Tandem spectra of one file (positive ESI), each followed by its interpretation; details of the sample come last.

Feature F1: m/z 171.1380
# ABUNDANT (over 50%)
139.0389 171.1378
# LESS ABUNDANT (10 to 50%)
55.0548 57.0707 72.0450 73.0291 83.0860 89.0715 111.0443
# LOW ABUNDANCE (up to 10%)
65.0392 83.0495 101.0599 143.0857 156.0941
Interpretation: Ion C10H19O2+, likely [M+H]+ of C10H18O2; structure open. The spectrum may be mixed. RT = 0.1 min CE 40.

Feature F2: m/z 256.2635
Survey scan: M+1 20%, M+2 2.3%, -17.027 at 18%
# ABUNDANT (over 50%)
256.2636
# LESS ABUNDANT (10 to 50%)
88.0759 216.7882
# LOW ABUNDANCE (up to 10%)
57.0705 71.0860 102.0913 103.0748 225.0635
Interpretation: Ion formula C16H34NO+; adduct and structure open. RT = 0.1 min CE 40.
Fragment ions: 256.2636 = C16H34NO+ precursor | 102.0913 = C5H12NO+ | 88.0759 = C4H10NO+ | 71.0860 = C5H11+ | 57.0705 = C4H9+

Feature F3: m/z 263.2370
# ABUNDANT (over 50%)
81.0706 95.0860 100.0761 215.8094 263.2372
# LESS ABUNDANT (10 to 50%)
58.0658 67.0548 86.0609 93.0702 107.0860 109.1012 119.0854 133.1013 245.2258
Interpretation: Ion formula C18H31O+; adduct and structure open. The spectrum may be mixed. RT = 0.1 min CE 40.
Fragment ions: 263.2372 = C18H31O+ precursor | 133.1013 = C10H13+ | 119.0854 = C9H11+ | 109.1012 = C8H13+ | 107.0860 = C8H11+ | 95.0860 = C7H11+ | 93.0702 = C7H9+ | 81.0706 = C6H9+ | 67.0548 = C5H7+

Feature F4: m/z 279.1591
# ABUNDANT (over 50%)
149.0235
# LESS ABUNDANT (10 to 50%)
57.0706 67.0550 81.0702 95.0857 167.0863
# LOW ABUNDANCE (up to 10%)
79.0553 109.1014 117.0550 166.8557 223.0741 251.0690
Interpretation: Ion C16H23O4+, likely [M+H]+ of C16H22O4; structure open. The spectrum may be mixed. RT = 0.1 min CE 40.
Possible structures for C16H22O4 [M+H]+ (probability): Dibutyl phthalate, CCCCOC(=O)c1ccccc1C(=O)OCCCC 0.30 | Diisobutyl phthalate, CC(C)COC(=O)c1ccccc1C(=O)OCC(C)C 0.08 | other 0.62
Fragment ions: 167.0863 = C13H11+ | 149.0235 = C8H5O3+ | 117.0550 = C5H9O3+ | 109.1014 = C8H13+ | 95.0857 = C7H11+ | 81.0702 = C6H9+ | 79.0553 = C6H7+ | 67.0550 = C5H7+ | 57.0706 = C4H9+

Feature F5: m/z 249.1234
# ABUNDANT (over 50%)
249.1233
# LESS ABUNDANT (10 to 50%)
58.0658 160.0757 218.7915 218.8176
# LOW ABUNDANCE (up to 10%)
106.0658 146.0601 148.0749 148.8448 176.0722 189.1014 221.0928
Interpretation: Best ion formula, uncertain: C13H17N2O3+. The spectrum may be mixed. RT = 0.1 min CE 40.

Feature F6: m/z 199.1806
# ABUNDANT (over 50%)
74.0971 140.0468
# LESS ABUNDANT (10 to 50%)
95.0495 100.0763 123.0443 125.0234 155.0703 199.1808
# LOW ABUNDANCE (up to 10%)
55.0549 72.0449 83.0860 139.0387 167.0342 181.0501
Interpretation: Ion C11H23N2O+, likely [M+H]+ of C11H22N2O; structure open. Some main peaks are unassigned, so the spectrum may be mixed. The spectrum may be mixed. RT = 0.1 min CE 40.

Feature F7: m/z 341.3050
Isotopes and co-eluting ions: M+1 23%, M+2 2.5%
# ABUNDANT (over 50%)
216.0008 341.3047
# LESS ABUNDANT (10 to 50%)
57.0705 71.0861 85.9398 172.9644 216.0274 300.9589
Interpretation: Best ion formula, uncertain: C21H41O3+. Some main peaks are unassigned, so the spectrum may be mixed. RT = 0.1 min CE 40.

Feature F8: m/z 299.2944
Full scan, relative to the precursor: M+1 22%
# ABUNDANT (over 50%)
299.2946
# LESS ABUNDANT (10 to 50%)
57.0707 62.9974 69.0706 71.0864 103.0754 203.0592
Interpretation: Ion C19H39O2+, likely [M+H]+ of C19H38O2; structure open. RT = 0.1 min CE 40.
Possible structures for C19H38O2 [M+H]+ (probability): Methyl stearate, CCCCCCCCCCCCCCCCCC(=O)OC 0.46 | Isopropyl palmitate, CCCCCCCCCCCCCCCC(=O)OC(C)C 0.09 | pristanate, CC(C)CCCC(C)CCCC(C)CCCC(C)C(=O)O 0.09 | other 0.36
Fragment ions: 299.2946 = C19H39O2+ precursor | 103.0754 = C5H11O2+ | 71.0864 = C5H11+ | 69.0706 = C5H9+ | 57.0707 = C4H9+

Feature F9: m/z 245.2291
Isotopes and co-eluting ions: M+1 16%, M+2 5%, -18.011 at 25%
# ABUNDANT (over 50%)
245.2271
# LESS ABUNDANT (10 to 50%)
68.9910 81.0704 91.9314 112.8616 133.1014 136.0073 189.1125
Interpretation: Ion formula C15H31O2+; adduct and structure open. The selected precursor is its M+2 isotope peak. RT = 0.1 min CE 40.

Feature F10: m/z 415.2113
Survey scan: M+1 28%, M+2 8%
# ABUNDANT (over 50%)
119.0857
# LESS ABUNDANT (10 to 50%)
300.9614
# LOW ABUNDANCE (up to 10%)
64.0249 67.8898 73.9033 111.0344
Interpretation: [M+H-H2O]+ of C24H32O7; best candidate, uncertain: Schizandrin, COc1cc2c(c(OC)c1OC)-c1c(cc(OC)c(OC)c1OC)CC(C)(O)C(C)C2. RT = 0.1 min CE 40.
Possible structures (probability): Schizandrin, COc1cc2c(c(OC)c1OC)-c1c(cc(OC)c(OC)c1OC)CC(C)(O)C(C)C2 as [M+H-H2O]+ 0.53 | Dimethyldibenzylidene sorbitol, Cc1ccc(C2OC3COC(c4ccc(C)c(C)c4)OC3C(C(O)CO)O2)cc1C as [M+H]+ 0.07 | CCc1ccc(C2OC3COC(c4ccc(CC)cc4)OC3C(C(O)CO)O2)cc1 as [M+H]+ 0.03 | other 0.37
Fragment ions: 119.0857 = C9H11+

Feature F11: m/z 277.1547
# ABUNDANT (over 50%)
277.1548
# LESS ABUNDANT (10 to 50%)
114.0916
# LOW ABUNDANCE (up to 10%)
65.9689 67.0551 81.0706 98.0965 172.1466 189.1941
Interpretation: Best ion formula, uncertain: C15H21N2O3+. This scan alone may not settle the call. The spectrum may be mixed. RT = 0.1 min CE 40.
Fragment ions: 277.1548 = C15H21N2O3+ precursor | 114.0916 = C6H12NO+ | 98.0965 = C6H12N+ | 81.0706 = C6H9+ | 67.0551 = C5H7+

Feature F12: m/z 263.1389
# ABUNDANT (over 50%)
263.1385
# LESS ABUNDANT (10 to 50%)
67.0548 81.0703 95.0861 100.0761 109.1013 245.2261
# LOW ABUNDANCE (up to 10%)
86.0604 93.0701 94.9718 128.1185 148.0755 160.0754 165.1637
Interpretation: Ion C14H19N2O3+, likely [M+H]+ of C14H18N2O3; structure open. This scan alone may not settle the call. The spectrum may be mixed. RT = 0.1 min CE 40.
Fragment ions: 263.1385 = C14H19N2O3+ precursor | 160.0754 = C10H10NO+ | 148.0755 = C9H10NO+ | 109.1013 = C8H13+ | 100.0761 = C5H10NO+ | 95.0861 = C7H11+ | 93.0701 = C7H9+ | 86.0604 = C4H8NO+ | 81.0703 = C6H9+ | 67.0548 = C5H7+

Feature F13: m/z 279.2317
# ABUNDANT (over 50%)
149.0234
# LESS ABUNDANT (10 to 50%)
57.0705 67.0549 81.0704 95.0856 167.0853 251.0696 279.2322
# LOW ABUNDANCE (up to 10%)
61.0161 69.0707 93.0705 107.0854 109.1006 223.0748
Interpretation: Ion formula C18H31O2+; adduct and structure open. Some main peaks are unassigned, so the spectrum may be mixed. The spectrum may be mixed. RT = 0.1 min CE 40.

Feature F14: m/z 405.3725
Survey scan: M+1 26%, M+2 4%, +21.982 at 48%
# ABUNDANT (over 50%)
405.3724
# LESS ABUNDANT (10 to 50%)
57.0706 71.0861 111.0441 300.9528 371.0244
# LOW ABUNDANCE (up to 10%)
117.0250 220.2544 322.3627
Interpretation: Best ion formula, uncertain: C27H49O2+. This scan alone may not settle the call. RT = 0.1 min CE 40.

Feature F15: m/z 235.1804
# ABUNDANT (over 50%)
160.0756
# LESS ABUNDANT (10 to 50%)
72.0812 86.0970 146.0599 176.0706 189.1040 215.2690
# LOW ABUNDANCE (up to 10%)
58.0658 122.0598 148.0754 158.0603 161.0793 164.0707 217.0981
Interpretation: Best ion formula, uncertain: C14H23N2O+. The spectrum may be mixed. RT = 0.1 min CE 40.

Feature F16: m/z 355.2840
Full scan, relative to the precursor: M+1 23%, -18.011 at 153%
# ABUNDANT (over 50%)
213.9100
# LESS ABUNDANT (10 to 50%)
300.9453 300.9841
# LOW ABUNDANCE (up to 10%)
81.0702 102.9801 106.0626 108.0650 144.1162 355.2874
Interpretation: Best ion formula, uncertain: C21H39O4+. This scan alone may not settle the call. Some main peaks are unassigned, so the spectrum may be mixed. RT = 0.1 min CE 40.

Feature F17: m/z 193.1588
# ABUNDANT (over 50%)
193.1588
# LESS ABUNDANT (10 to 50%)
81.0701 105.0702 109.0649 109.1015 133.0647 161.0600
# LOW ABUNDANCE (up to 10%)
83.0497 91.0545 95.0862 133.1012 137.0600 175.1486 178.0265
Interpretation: Ion formula C13H21O+; adduct and structure open. The spectrum may be mixed. RT = 0.1 min CE 40.
Possible structures for C13H20O [M+H]+ (probability): Damascone, CC=CC(=O)C1=C(C)CCCC1(C)C 0.10 | other 0.90
Fragment ions: 193.1588 = C13H21O+ precursor | 175.1486 = C13H19+ (H2O lost) | 133.1012 = C10H13+ (C3H8O lost) | 109.1015 = C8H13+ (C5H8O lost) | 109.0649 = C7H9O+ (C6H12 lost) | 105.0702 = C8H9+ (C5H12O lost) | 95.0862 = C7H11+ (C6H10O lost) | 91.0545 = C7H7+ | 83.0497 = C5H7O+ | 81.0701 = C6H9+

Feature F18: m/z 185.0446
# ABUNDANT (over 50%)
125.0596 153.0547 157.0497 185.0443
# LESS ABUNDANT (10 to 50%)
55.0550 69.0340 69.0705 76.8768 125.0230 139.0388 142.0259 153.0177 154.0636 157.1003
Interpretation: Ion C8H9O5+, likely [M+H]+ of C8H8O5; structure open. The spectrum may be mixed. RT = 0.1 min CE 40.
Possible structures for C8H8O5 [M+H]+ (probability): 2-hydroxy-3,5-dimethoxycyclohexa-2,5-diene-1,4-dione, COC1=CC(=O)C(O)=C(OC)C1=O 0.36 | COC1=C(C)C(=O)C(O)=C(O)C1=O 0.06 | Spinulosin, COC1=C(O)C(=O)C(C)=C(O)C1=O 0.04 | other 0.54
Fragment ions: 185.0443 = C8H9O5+ precursor | 157.0497 = C7H9O4+ (CO lost) | 153.0177 = C7H5O4+ (CH4O lost) | 142.0259 = C6H6O4+• | 139.0388 = C7H7O3+ (CH2O2 lost) | 125.0230 = C6H5O3+ (C2H4O2 lost) | 69.0705 = C5H9+ | 69.0340 = C4H5O+ | 55.0550 = C4H7+

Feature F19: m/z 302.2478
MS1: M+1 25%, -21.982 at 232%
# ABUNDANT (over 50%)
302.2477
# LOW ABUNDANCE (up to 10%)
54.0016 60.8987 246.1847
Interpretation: Best ion formula, uncertain: C20H32NO+. RT = 0.1 min CE 40.

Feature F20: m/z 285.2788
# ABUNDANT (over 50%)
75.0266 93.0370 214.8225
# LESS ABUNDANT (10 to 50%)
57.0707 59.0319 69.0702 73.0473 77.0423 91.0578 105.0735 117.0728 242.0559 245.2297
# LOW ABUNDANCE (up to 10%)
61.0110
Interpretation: By mass alone: 69.0702 C5H9+, 57.0707 C4H9+. The spectrum may be mixed. RT = 0.1 min CE 40.

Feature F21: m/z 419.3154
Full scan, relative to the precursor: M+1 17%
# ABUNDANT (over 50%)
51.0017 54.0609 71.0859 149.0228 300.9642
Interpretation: Ion formula C26H43O4+; adduct and structure open. This scan alone may not settle the call. Some main peaks are unassigned, so the spectrum may be mixed. RT = 0.1 min CE 40.

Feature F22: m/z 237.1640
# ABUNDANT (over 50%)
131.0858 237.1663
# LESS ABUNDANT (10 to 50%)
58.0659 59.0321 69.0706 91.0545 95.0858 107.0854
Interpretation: By mass alone: 131.0858 C10H11+, 107.0854 C8H11+, 91.0545 C7H7+, 69.0706 C5H9+, 58.0659 C3H8N+. The spectrum may be mixed. RT = 0.1 min CE 40.

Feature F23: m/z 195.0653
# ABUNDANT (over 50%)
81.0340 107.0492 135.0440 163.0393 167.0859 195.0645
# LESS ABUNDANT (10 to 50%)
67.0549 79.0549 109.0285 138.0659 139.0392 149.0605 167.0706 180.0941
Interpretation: Ion formula C10H11O4+; adduct and structure open. The spectrum may be mixed. RT = 0.1 min CE 40.
Fragment ions: 195.0645 = C10H11O4+ precursor | 167.0706 = C9H11O3+ (CO lost) | 163.0393 = C9H7O3+ (CH4O lost) | 149.0605 = C9H9O2+ (CH2O2 lost) | 139.0392 = C7H7O3+ (C3H4O lost) | 135.0440 = C8H7O2+ (C2H4O2 lost) | 109.0285 = C6H5O2+ (C4H6O2 lost) | 107.0492 = C7H7O+ (C3H4O3 lost) | 81.0340 = C5H5O+ | 79.0549 = C6H7+ | 67.0549 = C5H7+

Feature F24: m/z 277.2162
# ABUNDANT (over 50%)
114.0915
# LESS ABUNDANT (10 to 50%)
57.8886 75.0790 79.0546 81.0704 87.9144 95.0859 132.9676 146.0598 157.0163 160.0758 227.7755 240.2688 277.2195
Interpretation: By mass alone: 95.0859 C7H11+, 81.0704 C6H9+, 79.0546 C6H7+. The spectrum may be mixed. RT = 0.1 min CE 40.

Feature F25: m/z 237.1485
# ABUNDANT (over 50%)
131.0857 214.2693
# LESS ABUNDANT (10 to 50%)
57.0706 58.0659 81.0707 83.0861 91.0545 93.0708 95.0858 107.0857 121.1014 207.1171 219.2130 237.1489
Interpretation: Best ion formula, uncertain: C14H21O3+. The spectrum may be mixed. RT = 0.1 min CE 40.
Possible structures for C14H20O3 [M+H]+ (probability): Oblongolide D, CC1(O)CCC2C(C=CC3COC(=O)C32C)C1 0.10 | oblongolide C, CC1CCC2C(C=CC3(O)COC(=O)C23C)C1 0.08 | C=C1CCC2C(C(=O)OC)C(=O)CCC2(C)C1 0.03 | other 0.79
Fragment ions: 237.1489 = C14H21O3+ precursor | 131.0857 = C10H11+ | 121.1014 = C9H13+ | 107.0857 = C8H11+ | 95.0858 = C7H11+ | 93.0708 = C7H9+ | 91.0545 = C7H7+ | 83.0861 = C6H11+ | 81.0707 = C6H9+ | 57.0706 = C4H9+

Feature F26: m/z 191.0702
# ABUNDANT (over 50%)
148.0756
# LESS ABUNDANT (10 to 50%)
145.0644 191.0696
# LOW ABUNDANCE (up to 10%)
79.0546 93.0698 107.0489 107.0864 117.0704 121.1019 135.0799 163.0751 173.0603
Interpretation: Best ion formula, uncertain: C11H11O3+. This ion alone may not settle the call. The spectrum may be mixed. RT = 0.1 min CE 40.

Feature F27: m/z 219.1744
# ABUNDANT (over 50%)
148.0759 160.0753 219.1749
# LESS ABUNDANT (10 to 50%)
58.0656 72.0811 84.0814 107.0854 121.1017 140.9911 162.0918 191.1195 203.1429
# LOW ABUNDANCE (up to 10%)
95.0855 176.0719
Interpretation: By mass alone: 121.1017 C9H13+, 107.0854 C8H11+, 95.0855 C7H11+. The spectrum may be mixed. RT = 0.1 min CE 40.

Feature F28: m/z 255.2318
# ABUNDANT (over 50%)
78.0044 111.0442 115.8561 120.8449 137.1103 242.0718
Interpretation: Ion formula C16H31O2+; adduct and structure open. This scan alone may not settle the call. Some main peaks are unassigned, so the spectrum may be mixed. The spectrum may be mixed. RT = 0.1 min CE 40.

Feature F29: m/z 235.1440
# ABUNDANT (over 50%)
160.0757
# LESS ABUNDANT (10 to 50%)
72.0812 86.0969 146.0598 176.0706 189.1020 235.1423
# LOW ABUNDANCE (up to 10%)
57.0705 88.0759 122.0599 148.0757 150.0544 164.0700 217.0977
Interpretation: [M+H]+ of C13H18N2O2; best candidate, uncertain: CC(O)CNCCc1c[nH]c2ccc(O)cc12. The spectrum may be mixed. RT = 0.1 min CE 40.
Possible structures for C13H18N2O2 [M+H]+ (probability): CC(O)CNCCc1c[nH]c2ccc(O)cc12 0.53 | CC(CO)NCCc1c[nH]c2ccc(O)cc12 0.04 | other 0.43
Fragment ions: 235.1423 = C13H19N2O2+ precursor | 189.1020 = C11H13N2O+ (C2H6O lost) | 176.0706 = C10H10NO2+ (C3H9N lost) | 160.0757 = C10H10NO+ (C3H9NO lost) | 150.0544 = C8H8NO2+ (C5H11N lost) | 148.0757 = C9H10NO+ (C4H9NO lost) | 146.0598 = C9H8NO+ (C4H11NO lost) | 122.0599 = C7H8NO+ | 88.0759 = C4H10NO+ | 86.0969 = C5H12N+ | 72.0812 = C4H10N+ | 57.0705 = C4H9+

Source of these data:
Species: Triticum aestivum
Instrument: Thermo Q Exactive HF-X Orbitrap
Material: grain
Method: positive polarity, C18
Strain: Zhengmai 7698
Extract: 80% methanol
Sample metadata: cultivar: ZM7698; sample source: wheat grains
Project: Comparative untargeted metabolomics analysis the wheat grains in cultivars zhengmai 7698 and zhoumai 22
